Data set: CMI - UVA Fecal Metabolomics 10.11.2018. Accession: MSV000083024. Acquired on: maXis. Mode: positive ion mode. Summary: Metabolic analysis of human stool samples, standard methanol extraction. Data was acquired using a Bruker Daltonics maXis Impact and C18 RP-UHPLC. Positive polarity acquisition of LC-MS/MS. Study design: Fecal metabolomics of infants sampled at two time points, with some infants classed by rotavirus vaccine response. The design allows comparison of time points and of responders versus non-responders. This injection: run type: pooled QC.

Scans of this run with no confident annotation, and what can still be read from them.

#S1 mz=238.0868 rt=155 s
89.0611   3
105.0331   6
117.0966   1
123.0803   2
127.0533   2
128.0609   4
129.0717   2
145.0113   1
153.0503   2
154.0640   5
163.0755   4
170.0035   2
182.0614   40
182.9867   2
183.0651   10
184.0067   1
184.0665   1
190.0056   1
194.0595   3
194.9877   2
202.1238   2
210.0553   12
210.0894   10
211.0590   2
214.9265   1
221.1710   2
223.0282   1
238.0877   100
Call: Best ion formula, uncertain: C15H12NO2+. The call may need more than this one scan. Estimated probability 0.69.
Assigned peaks: 238.0877 = precursor; 210.0553 = C13H8NO2+; 194.0595 = C13H8NO+; 182.0614 = C12H8NO+; 127.0533 = C10H7+; 105.0331 = C7H5O+

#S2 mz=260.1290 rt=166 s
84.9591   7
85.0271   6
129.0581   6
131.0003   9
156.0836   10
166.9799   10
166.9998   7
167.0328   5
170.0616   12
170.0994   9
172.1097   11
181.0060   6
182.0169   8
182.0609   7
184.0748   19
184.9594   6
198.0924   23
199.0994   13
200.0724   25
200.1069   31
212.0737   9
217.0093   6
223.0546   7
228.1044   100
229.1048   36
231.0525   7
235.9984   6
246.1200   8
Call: Likely formula C15H17NO3 ([M+H]+, ion C15H18NO3+).

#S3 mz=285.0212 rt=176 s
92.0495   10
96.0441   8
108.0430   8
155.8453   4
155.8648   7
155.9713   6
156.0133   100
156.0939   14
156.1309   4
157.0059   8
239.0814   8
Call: Likely Sulfachloropyridazine, Nc1ccc(S(=O)(=O)Nc2ccc(Cl)nn2)cc1 (C10H9ClN4O2S, [M+H]+).

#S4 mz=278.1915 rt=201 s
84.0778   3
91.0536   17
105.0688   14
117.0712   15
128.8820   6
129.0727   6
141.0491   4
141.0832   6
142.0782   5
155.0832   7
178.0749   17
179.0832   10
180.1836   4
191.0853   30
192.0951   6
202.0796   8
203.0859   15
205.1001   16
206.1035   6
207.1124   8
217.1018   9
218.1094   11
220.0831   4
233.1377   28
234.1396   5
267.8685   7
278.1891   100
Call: Composition C20H24N+; not identified further. A better scan would help confirm this.

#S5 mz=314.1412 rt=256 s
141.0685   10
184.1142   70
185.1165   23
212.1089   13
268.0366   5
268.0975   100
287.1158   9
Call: Likely Coumarin 314, CCOC(=O)c1cc2cc3c4c(c2oc1=O)CCCN4CCC3 (C18H19NO4, [M+H]+). Estimated probability 0.90.
Assigned peaks: 268.0975 = C16H14NO3+; 212.1089 = C14H14NO+
Candidates for C18H19NO4 [M+H]+, with the chance of each: Coumarin 314, CCOC(=O)c1cc2cc3c4c(c2oc1=O)CCCN4CCC3 0.90; none of these 0.10

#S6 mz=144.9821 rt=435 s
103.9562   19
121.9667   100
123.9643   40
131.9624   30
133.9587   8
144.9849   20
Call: Reads as inorganic or metal-containing ion. Estimated probability 0.80.
